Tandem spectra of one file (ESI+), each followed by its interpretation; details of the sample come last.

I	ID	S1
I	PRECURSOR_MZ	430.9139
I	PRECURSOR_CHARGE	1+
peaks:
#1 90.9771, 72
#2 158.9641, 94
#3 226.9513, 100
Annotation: Reads as inorganic or metal-containing ion. (p = 0.80). Eluted at 1.8 min.

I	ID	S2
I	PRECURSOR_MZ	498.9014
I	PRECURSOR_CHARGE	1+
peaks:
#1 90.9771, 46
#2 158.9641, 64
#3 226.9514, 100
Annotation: Reads as salt cluster ion (C7H3O10F6Na6+). (p = 0.96). Eluted at 1.8 min.

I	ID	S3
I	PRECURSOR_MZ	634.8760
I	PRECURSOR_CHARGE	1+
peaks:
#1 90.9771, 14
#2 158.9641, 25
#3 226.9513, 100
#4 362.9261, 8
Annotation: Reads as inorganic or metal-containing ion. (p = 0.80). Eluted at 1.8 min.

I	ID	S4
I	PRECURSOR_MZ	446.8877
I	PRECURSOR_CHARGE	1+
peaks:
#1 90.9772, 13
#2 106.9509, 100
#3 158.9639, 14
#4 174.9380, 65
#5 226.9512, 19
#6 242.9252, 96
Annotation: Reads as inorganic or metal-containing ion. (p = 0.80). Eluted at 1.8 min.

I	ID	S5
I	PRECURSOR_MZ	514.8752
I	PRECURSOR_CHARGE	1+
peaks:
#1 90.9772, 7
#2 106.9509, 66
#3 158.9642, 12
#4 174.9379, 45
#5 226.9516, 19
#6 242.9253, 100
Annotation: Reads as inorganic or metal-containing ion. (p = 0.80). Eluted at 1.8 min.

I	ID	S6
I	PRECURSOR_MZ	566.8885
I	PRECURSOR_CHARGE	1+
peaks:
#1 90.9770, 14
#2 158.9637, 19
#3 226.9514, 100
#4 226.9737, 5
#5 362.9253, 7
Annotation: Reads as inorganic or metal-containing ion. (p = 0.80). Eluted at 1.8 min.

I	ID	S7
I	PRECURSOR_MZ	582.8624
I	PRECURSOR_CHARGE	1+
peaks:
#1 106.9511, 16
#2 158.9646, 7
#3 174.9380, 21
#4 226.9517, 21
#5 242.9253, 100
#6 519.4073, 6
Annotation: Reads as inorganic or metal-containing ion. (p = 0.80). Eluted at 1.8 min.

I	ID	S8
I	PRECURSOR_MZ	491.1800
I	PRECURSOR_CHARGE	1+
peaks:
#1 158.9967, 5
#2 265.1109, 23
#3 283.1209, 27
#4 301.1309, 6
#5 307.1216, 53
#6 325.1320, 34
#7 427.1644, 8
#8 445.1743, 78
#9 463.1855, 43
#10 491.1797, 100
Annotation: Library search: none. Candidate ion formulas, none certain: C27H27N2O7+ (score 0.59, explains 84%); C18H35O13S+ (score 0.09, explains 88%). If right, neutral C27H26N2O7, [M+H]+. Under C27H27N2O7+: assigned ions: 463.1855 C26H27N2O6+, 445.1743 C26H25N2O5+, 427.1644 C26H23N2O4+. Precursor loses CO to 463.1855, CH2O2 to 445.1743, CH2O2 + H2O to 427.1644. Eluted at 3.4 min.

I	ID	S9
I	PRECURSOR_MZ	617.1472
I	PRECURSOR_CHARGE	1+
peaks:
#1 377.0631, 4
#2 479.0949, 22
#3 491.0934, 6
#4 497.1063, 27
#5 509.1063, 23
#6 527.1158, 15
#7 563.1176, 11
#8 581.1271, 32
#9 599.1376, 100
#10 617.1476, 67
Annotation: [M+Na]+ of C27H30O15, probably Vicenin 2, O=c1cc(-c2ccc(O)cc2)oc2c(C3OC(CO)C(O)C(O)C3O)c(O)c(C3OC(CO)C(O)C(O)C3O)c(O)c12. (p = 0.83). Eluted at 3.8 min.
Chance of each structure for C27H30O15 [M+Na]+: Vicenin 2, O=c1cc(-c2ccc(O)cc2)oc2c(C3OC(CO)C(O)C(O)C3O)c(O)c(C3OC(CO)C(O)C(O)C3O)c(O)c12: 0.83; O=c1c(-c2ccc(O)cc2)coc2c(C3OC(CO)C(O)C(O)C3O)c(O)c(C3OC(CO)C(O)C(O)C3O)c(O)c12: 0.04; other: 0.13
Peak assignments: 377.0631 = C19H14NaO7+; 479.0949 = C23H20NaO10+; 527.1158 = C24H24NaO12+; 599.1376 = C27H28NaO14+; 617.1476 = C27H30NaO15+ (precursor)

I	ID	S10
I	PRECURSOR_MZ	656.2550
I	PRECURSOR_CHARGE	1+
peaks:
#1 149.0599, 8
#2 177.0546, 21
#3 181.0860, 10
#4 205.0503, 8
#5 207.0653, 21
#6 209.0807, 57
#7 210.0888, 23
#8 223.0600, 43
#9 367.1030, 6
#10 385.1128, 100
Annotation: Ion C30H42NO15+, likely [M+NH4]+ of C30H38O15; structure open. (p = 0.81). Eluted at 3.9 min.
Peak assignments: 149.0599 = C9H9O2+; 177.0546 = C10H9O3+; 181.0860 = C10H13O3+; 205.0503 = C11H9O4+; 207.0653 = C11H11O4+; 209.0807 = C11H13O4+; 210.0888 = C11H14O4+•; 223.0600 = C11H11O5+; 367.1030 = C17H19O9+; 385.1128 = C17H21O10+

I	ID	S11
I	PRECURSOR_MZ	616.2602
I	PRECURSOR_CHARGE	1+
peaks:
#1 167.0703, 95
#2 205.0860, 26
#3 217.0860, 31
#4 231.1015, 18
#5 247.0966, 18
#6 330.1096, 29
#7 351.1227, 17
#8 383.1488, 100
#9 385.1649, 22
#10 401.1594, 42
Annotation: Ion C28H42NO14+, likely [M+NH4]+ of C28H38O14; structure open. (p = 0.99). Eluted at 4.0 min.
Peak assignments: 167.0703 = C9H11O3+; 205.0860 = C12H13O3+; 217.0860 = C13H13O3+; 231.1015 = C14H15O3+; 247.0966 = C14H15O4+; 330.1096 = C18H18O6+•

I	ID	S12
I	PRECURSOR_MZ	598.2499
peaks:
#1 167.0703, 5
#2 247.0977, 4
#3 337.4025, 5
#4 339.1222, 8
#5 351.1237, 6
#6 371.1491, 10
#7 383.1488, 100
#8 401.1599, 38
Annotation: Ion C28H40NO13+, likely [M+NH4]+ of C28H36O13; structure open. Much of the strong signal is not assigned to this ion. Eluted at 4.1 min.

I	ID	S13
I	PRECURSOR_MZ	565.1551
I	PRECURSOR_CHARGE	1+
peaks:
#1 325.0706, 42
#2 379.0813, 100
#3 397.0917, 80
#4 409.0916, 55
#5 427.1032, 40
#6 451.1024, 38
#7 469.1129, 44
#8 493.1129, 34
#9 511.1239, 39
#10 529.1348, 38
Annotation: Ion formula C26H29O14+; adduct and structure open. Class: Flavonoids. (p = 1.00). Eluted at 4.1 min.
Peak assignments: 325.0706 = C18H13O6+; 397.0917 = C21H17O8+; 427.1032 = C22H19O9+; 451.1024 = C24H19O9+; 469.1129 = C24H21O10+; 493.1129 = C26H21O10+; 511.1239 = C26H23O11+; 529.1348 = C26H25O12+

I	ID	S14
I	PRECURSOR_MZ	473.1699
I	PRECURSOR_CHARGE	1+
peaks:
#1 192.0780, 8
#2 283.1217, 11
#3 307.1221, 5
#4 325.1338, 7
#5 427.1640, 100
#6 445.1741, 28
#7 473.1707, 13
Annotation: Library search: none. Candidate ion formulas, none certain: C27H25N2O6+ (score 0.66, explains 91%). If right, neutral C27H24N2O6, [M+H]+. Under C27H25N2O6+: assigned ions: 445.1741 C26H25N2O5+, 427.1640 C26H23N2O4+, 325.1338 C22H17N2O+, 307.1221 C22H15N2+. Precursor loses CO to 445.1741, CH2O2 to 427.1640. Eluted at 4.1 min.

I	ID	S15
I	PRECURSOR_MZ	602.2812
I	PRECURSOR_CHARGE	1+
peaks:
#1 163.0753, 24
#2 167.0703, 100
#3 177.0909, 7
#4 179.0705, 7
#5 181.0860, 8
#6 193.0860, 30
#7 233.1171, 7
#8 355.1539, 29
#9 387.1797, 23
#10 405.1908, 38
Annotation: Tentatively COc1cc(CC(CO)C(COC2OC(CO)C(O)C(O)C2O)Cc2cc(OC)c(O)c(OC)c2)cc(OC)c1O or a related isomer (C28H40O13, [M+NH4]+). (p = 0.51). Eluted at 4.3 min.
Chance of each structure for C28H40O13 [M+NH4]+: COc1cc(CC(CO)C(COC2OC(CO)C(O)C(O)C2O)Cc2cc(OC)c(O)c(OC)c2)cc(OC)c1O: 0.23; COCC(Cc1cc(OC)c(O)c(OC)c1)C(COC1OC(CO)C(O)C(O)C1O)Cc1cc(O)c(O)c(OC)c1: 0.04; COc1cc(CC(CO)C(CO)Cc2cc(OC)c(OC3OC(CO)C(O)C(O)C3O)c(OC)c2)cc(OC)c1O: 0.03; other: 0.70
Peak assignments: 163.0753 = C10H11O2+; 167.0703 = C9H11O3+; 177.0909 = C11H13O2+; 179.0705 = C10H11O3+; 181.0860 = C10H13O3+; 193.0860 = C11H13O3+; 233.1171 = C14H17O3+; 405.1908 = C22H29O7+

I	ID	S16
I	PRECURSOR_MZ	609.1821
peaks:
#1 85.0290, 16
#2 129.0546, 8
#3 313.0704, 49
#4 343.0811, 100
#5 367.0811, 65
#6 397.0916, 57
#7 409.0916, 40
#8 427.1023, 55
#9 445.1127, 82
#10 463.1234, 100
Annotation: Tentatively COc1cc(-c2cc(=O)c3c(O)c(C4OC(CO)C(O)C(O)C4OC4OC(C)C(O)C(O)C4O)c(O)cc3o2)ccc1O or a related isomer (C28H32O15, [M+H]+). (p = 0.52). Eluted at 4.4 min.
Peak assignments: 85.0290 = C4H5O2+; 129.0546 = C6H9O3+; 313.0704 = C17H13O6+; 343.0811 = C18H15O7+; 367.0811 = C20H15O7+; 397.0916 = C21H17O8+; 427.1023 = C22H19O9+; 445.1127 = C22H21O10+; 463.1234 = C22H23O11+

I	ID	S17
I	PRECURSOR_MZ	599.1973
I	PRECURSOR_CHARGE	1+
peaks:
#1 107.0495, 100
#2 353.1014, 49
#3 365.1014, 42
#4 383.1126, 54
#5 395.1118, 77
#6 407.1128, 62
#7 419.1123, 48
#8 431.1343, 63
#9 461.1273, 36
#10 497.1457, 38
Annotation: Tentatively Phloretin + C-Hex, C-Hex, O=C(CCc1ccc(O)cc1)c1c(O)c(C2OC(CO)C(O)C(O)C2O)c(O)c(C2OC(CO)C(O)C(O)C2O)c1O (C27H34O15, [M+H]+). (p = 0.52). Eluted at 4.4 min.
Chance of each structure for C27H34O15 [M+H]+: Phloretin + C-Hex, C-Hex, O=C(CCc1ccc(O)cc1)c1c(O)c(C2OC(CO)C(O)C(O)C2O)c(O)c(C2OC(CO)C(O)C(O)C2O)c1O: 0.52; O=C(CCc1cc(C2OC(CO)C(O)C(O)C2O)c(O)c(C2OC(CO)C(O)C(O)C2O)c1)c1c(O)cc(O)cc1O: 0.03; other: 0.45
Peak assignments: 107.0495 = C7H7O+; 419.1123 = C24H19O7+; 431.1343 = C22H23O9+; 461.1273 = C19H25O13+; 497.1457 = C26H25O10+

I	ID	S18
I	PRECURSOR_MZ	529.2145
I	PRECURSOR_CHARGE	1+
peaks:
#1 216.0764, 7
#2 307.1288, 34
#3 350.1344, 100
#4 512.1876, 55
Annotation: Ion C22H33N4O11+, likely [M+NH4]+ of C22H29N3O11; structure open. (p = 0.89). Eluted at 4.4 min.
Peak assignments: 216.0764 = C11H10N3O2+; 307.1288 = C15H19N2O5+; 350.1344 = C16H20N3O6+; 512.1876 = C22H30N3O11+

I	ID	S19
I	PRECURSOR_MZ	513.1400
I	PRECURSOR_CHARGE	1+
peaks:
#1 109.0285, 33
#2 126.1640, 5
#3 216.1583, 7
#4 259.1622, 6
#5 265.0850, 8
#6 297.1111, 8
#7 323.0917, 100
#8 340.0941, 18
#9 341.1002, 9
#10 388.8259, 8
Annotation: Best ion formula, uncertain: C26H25O11+. (p = 0.51). Eluted at 4.6 min.
Peak assignments: 109.0285 = C6H5O2+; 265.0850 = C17H13O3+; 297.1111 = C18H17O4+; 323.0917 = C19H15O5+; 340.0941 = C19H16O6+•

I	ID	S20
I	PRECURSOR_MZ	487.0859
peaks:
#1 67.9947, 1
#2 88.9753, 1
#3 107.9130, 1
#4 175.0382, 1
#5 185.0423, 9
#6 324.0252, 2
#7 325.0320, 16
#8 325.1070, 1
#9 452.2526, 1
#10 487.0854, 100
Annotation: Tentatively Hyperoside, O=c1c(OC2OC(CO)C(O)C(O)C2O)c(-c2ccc(O)c(O)c2)oc2cc(O)cc(O)c12 or a related isomer (C21H20O12, [M+Na]+). (p = 0.64). Eluted at 4.6 min.
Chance of each structure for C21H20O12 [M+Na]+: Hyperoside, O=c1c(OC2OC(CO)C(O)C(O)C2O)c(-c2ccc(O)c(O)c2)oc2cc(O)cc(O)c12: 0.64; Isoquercitroside, O=c1c(OC2OC(C(O)CO)C(O)C2O)c(-c2ccc(O)c(O)c2)oc2cc(O)cc(O)c12: 0.08; other: 0.28
Peak assignments: 175.0382 = C10H7O3+; 185.0423 = C6H10NaO5+; 324.0252 = C15H9NaO7+•; 325.0320 = C15H10NaO7+; 325.1070 = C19H17O5+; 487.0854 = C21H20NaO12+ (precursor)

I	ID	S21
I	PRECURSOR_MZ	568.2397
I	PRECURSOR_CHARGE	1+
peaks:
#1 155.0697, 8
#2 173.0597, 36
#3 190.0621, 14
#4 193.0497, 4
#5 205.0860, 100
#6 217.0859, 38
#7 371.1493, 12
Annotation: Tentatively Isoeucommin A, COc1cc(C2OCC3C(c4cc(OC)c(O)c(OC)c4)OCC23)ccc1OC1OC(CO)C(O)C(O)C1O or a related isomer (C27H34O12, [M+NH4]+). Class: Lignan glycosides. (p = 0.52). Eluted at 4.6 min.
Chance of each structure for C27H34O12 [M+NH4]+: Eucommin A, COc1cc(C2OCC3C(c4cc(OC)c(OC5OC(CO)C(O)C(O)C5O)c(OC)c4)OCC23)ccc1O: 0.19; Isoeucommin A, COc1cc(C2OCC3C(c4cc(OC)c(O)c(OC)c4)OCC23)ccc1OC1OC(CO)C(O)C(O)C1O: 0.04; other: 0.77
Peak assignments: 155.0697 = C8H11O3+; 173.0597 = C11H9O2+; 190.0621 = C11H10O3+•; 193.0497 = C10H9O4+; 205.0860 = C12H13O3+; 217.0859 = C13H13O3+; 371.1493 = C21H23O6+

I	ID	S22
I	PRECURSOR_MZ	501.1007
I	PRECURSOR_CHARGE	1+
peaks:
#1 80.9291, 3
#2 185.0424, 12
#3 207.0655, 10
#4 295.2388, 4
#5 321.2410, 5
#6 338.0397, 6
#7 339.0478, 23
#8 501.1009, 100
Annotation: Tentatively Isorhamnetin-3-O-glucoside, COc1cc(-c2oc3cc(O)cc(O)c3c(=O)c2OC2OC(CO)C(O)C(O)C2O)ccc1O or a related isomer (C22H22O12, [M+Na]+). (p = 0.62). Eluted at 4.8 min.
Chance of each structure for C22H22O12 [M+Na]+: Isorhamnetin-3-O-glucoside, COc1cc(-c2oc3cc(O)cc(O)c3c(=O)c2OC2OC(CO)C(O)C(O)C2O)ccc1O: 0.62; Rhamnetin 3-galactoside, COc1cc(O)c2c(=O)c(OC3OC(CO)C(O)C(O)C3O)c(-c3ccc(O)c(O)c3)oc2c1: 0.20; other: 0.18
Peak assignments: 185.0424 = C6H10NaO5+; 207.0655 = C11H11O4+; 338.0397 = C16H11NaO7+•; 339.0478 = C16H12NaO7+; 501.1009 = C22H22NaO12+ (precursor)

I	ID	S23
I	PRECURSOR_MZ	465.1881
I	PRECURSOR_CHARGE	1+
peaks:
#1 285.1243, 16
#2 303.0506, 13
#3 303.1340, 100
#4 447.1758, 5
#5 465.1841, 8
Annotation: Ion C22H29N2O9+, likely [M+H]+ of C22H28N2O9; structure open. (p = 0.79). Eluted at 4.9 min.
Peak assignments: 285.1243 = C16H17N2O3+; 303.0506 = C15H11O7+; 303.1340 = C16H19N2O4+; 447.1758 = C22H27N2O8+; 465.1841 = C22H29N2O9+ (precursor)

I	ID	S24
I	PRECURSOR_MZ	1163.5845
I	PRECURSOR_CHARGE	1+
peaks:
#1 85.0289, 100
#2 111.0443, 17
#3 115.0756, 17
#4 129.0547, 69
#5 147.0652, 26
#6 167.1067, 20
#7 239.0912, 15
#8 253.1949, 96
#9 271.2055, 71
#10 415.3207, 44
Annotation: Ion C56H91O25+, likely [M+H]+ of C56H90O25; structure open. (p = 0.80). Eluted at 5.0 min.
Peak assignments: 85.0289 = C4H5O2+; 111.0443 = C6H7O2+; 115.0756 = C6H11O2+; 129.0547 = C6H9O3+; 147.0652 = C6H11O4+; 167.1067 = C10H15O2+; 239.0912 = C12H15O5+; 253.1949 = C19H25+; 271.2055 = C19H27O+; 415.3207 = C27H43O3+

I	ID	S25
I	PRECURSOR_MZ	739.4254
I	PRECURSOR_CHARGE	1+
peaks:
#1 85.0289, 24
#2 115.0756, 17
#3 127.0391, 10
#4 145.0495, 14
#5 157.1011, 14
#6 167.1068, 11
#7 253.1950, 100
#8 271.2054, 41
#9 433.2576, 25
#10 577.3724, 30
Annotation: Tentatively CC(CCC1(O)OC2CC3C4CC=C5CC(OC6OC(CO)C(O)C(O)C6O)CCC5(C)C4CCC3(C)C2C1C)COC1OC(CO)C(O)C(O)C1O or a related isomer (C39H64O14, [M+H-H2O]+). (p = 0.51). Eluted at 5.0 min.
Chance of each structure: CC(CCC1(O)OC2CC3C4CC=C5CC(OC6OC(CO)C(O)C(O)C6O)CCC5(C)C4CCC3(C)C2C1C)COC1OC(CO)C(O)C(O)C1O as [M+H-H2O]+: 0.13; Funkioside C, CC1CCC2(OC1)OC1CC3C4CC=C5CC(OC6OC(CO)C(OC7OC(CO)C(O)C(O)C7O)C(O)C6O)CCC5(C)C4CCC3(C)C1C2C as [M+H]+: 0.13; Melongoside F, CC1CCC2(OC1)OC1CC3C4CC=C5CC(OC6OC(CO)C(O)C(O)C6OC6OC(CO)C(O)C(O)C6O)CCC5(C)C4CCC3(C)C1C2C as [M+H]+: 0.07; CC1CCC2(OC1)OC1CC3C4CC=C5CC(OC6OC(CO)C(O)C(OC7OC(CO)C(O)C(O)C7O)C6O)CCC5(C)C4CCC3(C)C1C2C as [M+H]+: 0.04; other: 0.63
Peak assignments: 85.0289 = C4H5O2+; 115.0756 = C6H11O2+; 127.0391 = C6H7O3+; 145.0495 = C6H9O4+; 157.1011 = C12H13+; 167.1068 = C10H15O2+; 253.1950 = C19H25+; 271.2054 = C19H27O+; 433.2576 = C25H37O6+; 577.3724 = C33H53O8+

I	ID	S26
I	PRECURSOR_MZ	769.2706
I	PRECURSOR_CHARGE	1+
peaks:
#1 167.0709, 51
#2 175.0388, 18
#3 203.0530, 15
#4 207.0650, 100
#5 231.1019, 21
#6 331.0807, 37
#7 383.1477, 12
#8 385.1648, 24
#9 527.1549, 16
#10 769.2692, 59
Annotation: Ion C37H46NaO16+, likely [M+Na]+ of C37H46O16; structure open. This scan alone may not settle the call. (p = 0.80). Eluted at 5.1 min.
Peak assignments: 167.0709 = C9H11O3+; 175.0388 = C10H7O3+; 203.0530 = C6H12NaO6+; 207.0650 = C11H11O4+; 231.1019 = C14H15O3+; 385.1648 = C22H25O6+; 769.2692 = C37H46NaO16+ (precursor)

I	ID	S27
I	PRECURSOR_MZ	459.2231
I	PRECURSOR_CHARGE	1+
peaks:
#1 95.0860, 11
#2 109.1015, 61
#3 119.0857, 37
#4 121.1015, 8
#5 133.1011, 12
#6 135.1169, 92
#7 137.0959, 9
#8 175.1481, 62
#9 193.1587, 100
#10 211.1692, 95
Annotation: Tentatively CC1=CC(=O)CC(C)(C)C1CCC(C)OC1OC(COC(=O)CC(=O)O)C(O)C(O)C1O or a related isomer (C22H34O10, [M+H]+). Class: Fatty Acyls. (p = 0.70). Eluted at 5.1 min.
Chance of each structure for C22H34O10 [M+H]+: CC1=CC(=O)CC(C)(C)C1CCC(C)OC1OC(COC(=O)CC(=O)O)C(O)C(O)C1O: 0.70; other: 0.30
Peak assignments: 95.0860 = C7H11+; 109.1015 = C8H13+; 119.0857 = C9H11+; 121.1015 = C9H13+; 133.1011 = C10H13+; 135.1169 = C10H15+; 137.0959 = C9H13O+; 175.1481 = C13H19+; 193.1587 = C13H21O+; 211.1692 = C13H23O2+

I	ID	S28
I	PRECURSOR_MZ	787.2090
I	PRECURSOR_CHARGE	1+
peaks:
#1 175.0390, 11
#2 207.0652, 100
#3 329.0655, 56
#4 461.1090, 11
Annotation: Best ion formula, uncertain: C37H39O19+. (p = 0.75). Eluted at 5.2 min.
Peak assignments: 175.0390 = C10H7O3+; 207.0652 = C11H11O4+; 329.0655 = C17H13O7+; 461.1090 = C22H21O11+

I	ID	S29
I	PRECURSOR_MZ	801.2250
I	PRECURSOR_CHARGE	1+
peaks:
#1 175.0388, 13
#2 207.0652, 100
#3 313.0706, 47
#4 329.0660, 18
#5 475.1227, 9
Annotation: Tentatively 6'''-O-Sinapoylsaponarin, COc1cc(C=CC(=O)OCC2OC(Oc3cc4oc(-c5ccc(O)cc5)cc(=O)c4c(O)c3C3OC(CO)C(O)C(O)C3O)C(O)C(O)C2O)cc(OC)c1O or a related isomer (C38H40O19, [M+H]+). (p = 0.52). Eluted at 5.2 min.
Chance of each structure for C38H40O19 [M+H]+: 6'''-O-Sinapoylsaponarin, COc1cc(C=CC(=O)OCC2OC(Oc3cc4oc(-c5ccc(O)cc5)cc(=O)c4c(O)c3C3OC(CO)C(O)C(O)C3O)C(O)C(O)C2O)cc(OC)c1O: 0.10; 2''-O-(6-sinapoylglucosyl)isovitexin, COc1cc(C=CC(=O)OCC2OC(OC3C(c4c(O)cc5oc(-c6ccc(O)cc6)cc(=O)c5c4O)OC(CO)C(O)C3O)C(O)C(O)C2O)cc(OC)c1O: 0.07; other: 0.83
Peak assignments: 175.0388 = C10H7O3+; 207.0652 = C11H11O4+; 313.0706 = C17H13O6+; 329.0660 = C17H13O7+; 475.1227 = C23H23O11+

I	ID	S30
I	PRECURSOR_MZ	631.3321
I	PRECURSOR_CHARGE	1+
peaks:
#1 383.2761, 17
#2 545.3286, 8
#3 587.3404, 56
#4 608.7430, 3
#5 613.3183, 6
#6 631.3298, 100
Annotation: Ion C29H52NaO13+, likely [M+Na]+ of C29H52O13; structure open. (p = 0.82). Eluted at 5.5 min.
Peak assignments: 383.2761 = C20H40NaO5+; 545.3286 = C26H50NaO10+; 587.3404 = C28H52NaO11+; 613.3183 = C29H50NaO12+; 631.3298 = C29H52NaO13+ (precursor)

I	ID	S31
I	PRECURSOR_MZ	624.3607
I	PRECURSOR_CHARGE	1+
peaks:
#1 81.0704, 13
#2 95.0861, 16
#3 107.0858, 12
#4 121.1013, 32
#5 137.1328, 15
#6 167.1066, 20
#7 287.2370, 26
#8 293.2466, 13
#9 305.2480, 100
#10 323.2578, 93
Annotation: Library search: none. Candidate ion formulas, none certain: C29H54NO13+ (score 0.39, explains 100%). Small ions: 137.1328 C10H17+, 121.1013 C9H13+, 107.0858 C8H11+, 95.0861 C7H11+, 81.0704 C6H9+. Eluted at 5.6 min.

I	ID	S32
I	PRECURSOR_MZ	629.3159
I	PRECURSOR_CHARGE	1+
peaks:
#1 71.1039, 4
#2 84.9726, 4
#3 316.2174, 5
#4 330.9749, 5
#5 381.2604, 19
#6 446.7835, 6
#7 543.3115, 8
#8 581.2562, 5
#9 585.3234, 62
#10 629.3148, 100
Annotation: Best ion formula, uncertain: C31H49O13+. This scan alone may not settle the call. Eluted at 5.6 min.

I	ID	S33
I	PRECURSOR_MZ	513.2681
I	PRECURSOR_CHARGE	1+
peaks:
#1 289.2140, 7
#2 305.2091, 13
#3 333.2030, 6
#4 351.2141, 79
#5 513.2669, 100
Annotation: Best ion formula, uncertain: C26H41O10+. Another ion of the same compound would help confirm this. Eluted at 5.7 min.

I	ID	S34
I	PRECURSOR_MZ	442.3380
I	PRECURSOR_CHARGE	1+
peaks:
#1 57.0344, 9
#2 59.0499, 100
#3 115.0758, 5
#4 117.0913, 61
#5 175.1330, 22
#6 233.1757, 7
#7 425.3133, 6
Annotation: [M+NH4]+ of C21H44O8, probably PPG (7), CC(O)COC(C)COC(C)COC(C)COC(C)COC(C)COC(C)CO. (p = 0.86). Eluted at 6.2 min.
Chance of each structure for C21H44O8 [M+NH4]+: PPG (7), CC(O)COC(C)COC(C)COC(C)COC(C)COC(C)COC(C)CO: 0.86; CC(O)COCC(C)OCC(C)OCC(C)OCC(C)OCC(C)OCC(C)O: 0.03; other: 0.11
Peak assignments: 57.0344 = C3H5O+; 59.0499 = C3H7O+; 115.0758 = C6H11O2+; 117.0913 = C6H13O2+; 175.1330 = C9H19O3+; 233.1757 = C12H25O4+; 425.3133 = C21H45O8+

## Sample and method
Species: Phoenix dactylifera
MS platform: Orbitrap Fusion
Study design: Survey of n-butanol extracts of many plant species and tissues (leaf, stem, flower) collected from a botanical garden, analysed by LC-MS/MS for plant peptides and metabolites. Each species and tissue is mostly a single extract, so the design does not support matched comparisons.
Material: leaf
Setting: botanical garden, adult live plants
Data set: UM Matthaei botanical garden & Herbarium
